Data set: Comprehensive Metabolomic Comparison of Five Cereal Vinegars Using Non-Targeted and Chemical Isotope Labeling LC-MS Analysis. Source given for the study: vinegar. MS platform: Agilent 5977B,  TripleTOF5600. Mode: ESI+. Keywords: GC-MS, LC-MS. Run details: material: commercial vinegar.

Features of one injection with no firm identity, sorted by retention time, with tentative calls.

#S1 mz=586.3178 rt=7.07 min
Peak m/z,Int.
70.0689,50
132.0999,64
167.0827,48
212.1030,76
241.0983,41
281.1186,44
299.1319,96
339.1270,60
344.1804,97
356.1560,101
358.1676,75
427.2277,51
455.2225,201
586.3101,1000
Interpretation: Formula: undetermined. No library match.

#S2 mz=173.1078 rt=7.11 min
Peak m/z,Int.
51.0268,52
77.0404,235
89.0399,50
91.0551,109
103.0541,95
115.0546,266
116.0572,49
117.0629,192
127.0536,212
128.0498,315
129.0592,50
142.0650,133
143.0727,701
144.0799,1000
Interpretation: Composition C11H13N2+; not identified further. Class: Indoles and derivatives.
Peak formulas, by exact mass: 143.0727 C10H9N+• | 142.0650 C10H8N+ (loss of CH5N) | 128.0498 C9H6N+ (loss of C2H7N) | 127.0536 C10H7+ (loss of CH6N2) | 115.0546 C9H7+ (loss of C2H6N2) | 103.0541 C8H7+ (loss of C3H6N2) | 91.0551 C7H7+ (loss of C4H6N2) | 89.0399 C7H5+ (loss of C4H8N2)

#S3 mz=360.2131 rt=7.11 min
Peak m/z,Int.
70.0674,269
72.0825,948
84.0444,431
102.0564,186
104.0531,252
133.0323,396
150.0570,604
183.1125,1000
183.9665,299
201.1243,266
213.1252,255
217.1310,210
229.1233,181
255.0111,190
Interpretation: Fragments with one fitting formula: 84.0444 C4H6NO+. Formula: undetermined. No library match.

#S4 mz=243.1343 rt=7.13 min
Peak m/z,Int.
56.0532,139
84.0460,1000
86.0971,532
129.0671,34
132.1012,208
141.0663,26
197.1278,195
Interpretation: Composition C11H19N2O4+; not identified further. Some main peaks are unassigned, so the spectrum may be mixed.

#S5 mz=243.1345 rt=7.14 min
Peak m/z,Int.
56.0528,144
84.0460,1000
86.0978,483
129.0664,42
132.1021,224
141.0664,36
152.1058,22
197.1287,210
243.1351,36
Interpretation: Composition C11H19N2O4+; not identified further. Some main peaks are unassigned, so the spectrum may be mixed.

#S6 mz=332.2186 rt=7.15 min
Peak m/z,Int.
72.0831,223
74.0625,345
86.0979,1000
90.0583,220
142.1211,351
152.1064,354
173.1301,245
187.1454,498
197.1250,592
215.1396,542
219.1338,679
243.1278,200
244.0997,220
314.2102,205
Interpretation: Composition C15H30N3O5+; not identified further. A better scan would help confirm this.

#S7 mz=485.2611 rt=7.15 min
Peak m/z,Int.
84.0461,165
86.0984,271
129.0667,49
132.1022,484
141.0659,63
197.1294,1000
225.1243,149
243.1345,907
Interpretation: Ion formula probably C22H37N4O8+. Class: Carboxylic acids and derivatives.
Peak formulas, by exact mass: 243.1345 C11H19N2O4+ | 225.1243 C11H17N2O3+ | 197.1294 C10H17N2O2+ | 141.0659 C6H9N2O2+ | 132.1022 C6H14NO2+ | 129.0667 C5H9N2O2+

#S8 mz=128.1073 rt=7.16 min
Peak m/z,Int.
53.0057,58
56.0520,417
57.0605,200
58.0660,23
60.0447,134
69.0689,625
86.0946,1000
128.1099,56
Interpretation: Ion formula probably C7H14NO+. Possibly formed in the source. Some main peaks are unassigned, so the spectrum may be mixed.

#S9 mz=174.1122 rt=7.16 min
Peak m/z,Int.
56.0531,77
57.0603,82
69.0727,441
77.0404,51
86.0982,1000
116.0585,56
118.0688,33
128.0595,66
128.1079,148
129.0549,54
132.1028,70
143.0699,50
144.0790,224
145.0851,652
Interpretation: Ion formula probably C8H16NO3+. This ion alone may not settle the call. Some main peaks are unassigned, so the spectrum may be mixed.

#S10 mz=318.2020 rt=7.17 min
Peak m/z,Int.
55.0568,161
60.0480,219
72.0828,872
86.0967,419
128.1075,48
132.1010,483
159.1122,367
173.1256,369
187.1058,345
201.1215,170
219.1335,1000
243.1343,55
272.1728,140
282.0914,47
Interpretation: Ion formula probably C14H28N3O5+. The call may need more than this one scan.

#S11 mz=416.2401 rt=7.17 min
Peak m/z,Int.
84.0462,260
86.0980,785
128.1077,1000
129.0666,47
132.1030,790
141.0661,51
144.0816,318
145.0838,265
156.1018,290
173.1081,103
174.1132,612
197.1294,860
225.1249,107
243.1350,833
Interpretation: Ion C19H34N3O7+, likely [M+H]+ of C19H33N3O7; structure open.
Peak formulas, by exact mass: 243.1350 C11H19N2O4+ | 225.1249 C11H17N2O3+ | 197.1294 C10H17N2O2+ | 174.1132 C8H16NO3+ | 173.1081 C11H13N2+ | 156.1018 C8H14NO2+ | 144.0816 C10H10N+ | 141.0661 C6H9N2O2+ | 132.1030 C6H14NO2+ | 129.0666 C5H9N2O2+ | 128.1077 C7H14NO+

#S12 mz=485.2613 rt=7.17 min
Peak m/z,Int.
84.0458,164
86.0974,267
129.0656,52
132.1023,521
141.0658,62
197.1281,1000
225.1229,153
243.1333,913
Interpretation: Ion formula probably C22H37N4O8+.
Peak formulas, by exact mass: 243.1333 C11H19N2O4+ | 225.1229 C11H17N2O3+ | 197.1281 C10H17N2O2+ | 141.0658 C6H9N2O2+ | 132.1023 C6H14NO2+ | 129.0656 C5H9N2O2+ | 86.0974 C5H12N+ | 84.0458 C4H6NO+

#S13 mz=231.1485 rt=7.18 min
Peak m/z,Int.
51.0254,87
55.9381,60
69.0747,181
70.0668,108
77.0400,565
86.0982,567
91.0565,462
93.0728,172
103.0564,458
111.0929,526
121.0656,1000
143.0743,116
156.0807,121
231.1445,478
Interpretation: Ion formula probably C14H19N2O+. The call may need more than this one scan.

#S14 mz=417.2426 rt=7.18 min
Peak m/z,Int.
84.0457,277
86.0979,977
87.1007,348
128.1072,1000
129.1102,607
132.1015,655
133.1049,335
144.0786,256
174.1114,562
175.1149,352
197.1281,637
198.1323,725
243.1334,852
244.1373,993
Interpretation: Ion formula probably C19H34N3O7+. What was isolated is the M+1 isotope of that ion.

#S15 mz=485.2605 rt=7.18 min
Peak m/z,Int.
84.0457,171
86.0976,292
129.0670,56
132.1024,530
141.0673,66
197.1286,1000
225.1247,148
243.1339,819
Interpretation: Ion formula probably C22H37N4O8+. Class: Carboxylic acids and derivatives.
Peak formulas, by exact mass: 243.1339 C11H19N2O4+ | 225.1247 C11H17N2O3+ | 197.1286 C10H17N2O2+ | 141.0673 C6H9N2O2+ | 132.1024 C6H14NO2+ | 129.0670 C5H9N2O2+ | 86.0976 C5H12N+ | 84.0457 C4H6NO+

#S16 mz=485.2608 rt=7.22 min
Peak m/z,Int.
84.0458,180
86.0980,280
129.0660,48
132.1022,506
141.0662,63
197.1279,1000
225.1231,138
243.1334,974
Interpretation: Ion formula probably C22H37N4O8+. Class: Carboxylic acids and derivatives.
Peak formulas, by exact mass: 243.1334 C11H19N2O4+ | 225.1231 C11H17N2O3+ | 197.1279 C10H17N2O2+ | 141.0662 C6H9N2O2+ | 132.1022 C6H14NO2+ | 129.0660 C5H9N2O2+

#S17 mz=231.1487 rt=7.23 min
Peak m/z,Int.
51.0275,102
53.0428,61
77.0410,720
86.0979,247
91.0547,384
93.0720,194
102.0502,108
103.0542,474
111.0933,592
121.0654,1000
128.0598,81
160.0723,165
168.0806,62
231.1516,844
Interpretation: Ion formula probably C14H19N2O+. The call may need more than this one scan.

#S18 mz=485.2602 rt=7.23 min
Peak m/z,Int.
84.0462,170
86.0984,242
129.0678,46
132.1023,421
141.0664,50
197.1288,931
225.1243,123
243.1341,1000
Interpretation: Ion formula probably C22H37N4O8+. Class: Carboxylic acids and derivatives.
Peak formulas, by exact mass: 243.1341 C11H19N2O4+ | 225.1243 C11H17N2O3+ | 197.1288 C10H17N2O2+ | 141.0664 C6H9N2O2+ | 132.1023 C6H14NO2+

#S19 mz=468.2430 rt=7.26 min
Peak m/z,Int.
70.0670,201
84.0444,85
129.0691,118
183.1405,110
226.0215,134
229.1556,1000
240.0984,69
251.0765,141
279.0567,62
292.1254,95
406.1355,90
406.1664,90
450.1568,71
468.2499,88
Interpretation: Ion formula probably C21H34N5O7+.
Peak formulas, by exact mass: 468.2499 precursor | 292.1254 C9H18N5O6+ | 251.0765 C10H11N4O4+ | 240.0984 C10H14N3O4+ | 229.1556 C11H21N2O3+ | 226.0215 C6H4N5O5+ | 84.0444 C4H6NO+

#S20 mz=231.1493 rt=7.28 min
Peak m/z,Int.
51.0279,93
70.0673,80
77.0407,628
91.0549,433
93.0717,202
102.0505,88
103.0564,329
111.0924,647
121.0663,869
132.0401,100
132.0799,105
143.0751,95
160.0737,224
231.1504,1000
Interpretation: Ion formula probably C14H19N2O+. The call may need more than this one scan.
Peak formulas, by exact mass: 231.1504 precursor | 121.0663 C8H9O+ | 111.0924 C6H11N2+ | 91.0549 C7H7+

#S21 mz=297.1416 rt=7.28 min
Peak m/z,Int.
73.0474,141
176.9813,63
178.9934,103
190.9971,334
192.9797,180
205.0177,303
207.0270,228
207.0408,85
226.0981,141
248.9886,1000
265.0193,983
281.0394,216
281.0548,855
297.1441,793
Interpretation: Composition C12H22N2NaO5+; not identified further. This ion alone may not settle the call. Some main peaks are unassigned, so the spectrum may be mixed.

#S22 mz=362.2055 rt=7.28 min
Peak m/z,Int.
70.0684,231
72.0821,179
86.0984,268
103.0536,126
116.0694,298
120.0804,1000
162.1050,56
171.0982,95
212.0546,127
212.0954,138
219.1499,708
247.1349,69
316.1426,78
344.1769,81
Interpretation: Tentatively Phe-Val-Pro, CC(C)C(NC(=O)C(N)Cc1ccccc1)C(=O)N1CCCC1C(=O)O or a related isomer (C19H27N3O4, [M+H]+). Class: Carboxylic acids and derivatives.
Chance of each structure for C19H27N3O4 [M+H]+: Phe-Val-Pro, CC(C)C(NC(=O)C(N)Cc1ccccc1)C(=O)N1CCCC1C(=O)O 0.61 | none of these 0.39
Peak formulas, by exact mass: 247.1349 C15H19O3+ | 219.1499 C13H19N2O+ | 212.0954 C13H12N2O+• | 120.0804 C8H10N+ | 103.0536 C8H7+ | 72.0821 C4H10N+

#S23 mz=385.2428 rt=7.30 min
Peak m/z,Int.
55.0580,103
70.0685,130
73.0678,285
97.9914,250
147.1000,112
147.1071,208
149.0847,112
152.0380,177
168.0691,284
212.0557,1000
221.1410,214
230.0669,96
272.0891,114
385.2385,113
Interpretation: Ion formula probably C18H33N4O5+. The call may need more than this one scan.
Peak formulas, by exact mass: 212.0557 C9H10NO5+ | 168.0691 C11H8N2+• | 149.0847 C9H11NO+•

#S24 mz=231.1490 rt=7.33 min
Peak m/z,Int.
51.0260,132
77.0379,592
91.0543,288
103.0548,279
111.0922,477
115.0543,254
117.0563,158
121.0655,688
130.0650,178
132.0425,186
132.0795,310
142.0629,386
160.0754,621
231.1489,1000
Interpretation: Ion formula probably C14H19N2O+. The call may need more than this one scan.
Peak formulas, by exact mass: 231.1489 precursor | 160.0754 C10H10NO+ (loss of C4H9N) | 130.0650 C9H8N+ | 121.0655 C8H9O+ | 115.0543 C9H7+ | 111.0922 C6H11N2+ | 103.0548 C8H7+ | 91.0543 C7H7+ | 77.0379 C6H5+

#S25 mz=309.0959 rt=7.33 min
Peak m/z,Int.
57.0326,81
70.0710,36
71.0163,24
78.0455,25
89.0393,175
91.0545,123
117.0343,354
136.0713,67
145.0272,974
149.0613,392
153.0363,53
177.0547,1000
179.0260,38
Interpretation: Ion C15H17O7+, likely [M+H]+ of C15H16O7; structure open. Class: Cinnamic acids and derivatives.
Peak formulas, by exact mass: 177.0547 C10H9O3+ | 149.0613 C9H9O2+ | 117.0343 C8H5O+ | 91.0545 C7H7+ | 89.0393 C7H5+ | 57.0326 C3H5O+

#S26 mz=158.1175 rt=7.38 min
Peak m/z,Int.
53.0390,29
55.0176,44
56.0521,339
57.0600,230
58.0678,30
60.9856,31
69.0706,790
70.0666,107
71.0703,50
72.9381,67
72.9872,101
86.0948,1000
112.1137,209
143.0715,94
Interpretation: Ion formula probably C8H16NO2+. Possibly formed in the source. Some main peaks are unassigned, so the spectrum may be mixed.

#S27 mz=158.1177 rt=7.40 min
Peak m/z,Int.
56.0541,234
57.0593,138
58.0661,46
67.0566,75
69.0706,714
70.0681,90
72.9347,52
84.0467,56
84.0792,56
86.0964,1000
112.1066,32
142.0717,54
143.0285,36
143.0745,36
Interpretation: Ion C8H16NO2+, likely [M+H]+ of C8H15NO2; structure open.
Peak formulas, by exact mass: 86.0964 C5H12N+ (loss of C3H4O2) | 69.0706 C5H9+ (loss of C3H7NO2) | 58.0661 C3H8N+

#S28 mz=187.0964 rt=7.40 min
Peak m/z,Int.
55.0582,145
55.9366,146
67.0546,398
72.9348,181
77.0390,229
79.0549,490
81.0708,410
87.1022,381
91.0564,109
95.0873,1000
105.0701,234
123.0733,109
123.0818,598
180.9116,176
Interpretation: Ion C9H15O4+, likely [M+H]+ of C9H14O4; structure open. A better scan would help confirm this.
Peak formulas, by exact mass: 123.0818 C8H11O+ (loss of CH2O2 + H2O) | 105.0701 C8H9+ (loss of CH6O4) | 81.0708 C6H9+ | 79.0549 C6H7+ | 77.0390 C6H5+ | 67.0546 C5H7+

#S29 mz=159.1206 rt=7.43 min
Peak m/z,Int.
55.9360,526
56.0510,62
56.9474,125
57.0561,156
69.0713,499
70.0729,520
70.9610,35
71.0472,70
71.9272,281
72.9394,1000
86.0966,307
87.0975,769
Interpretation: Composition C8H16NO2+; not identified further. What was isolated is the M+1 isotope of that ion.
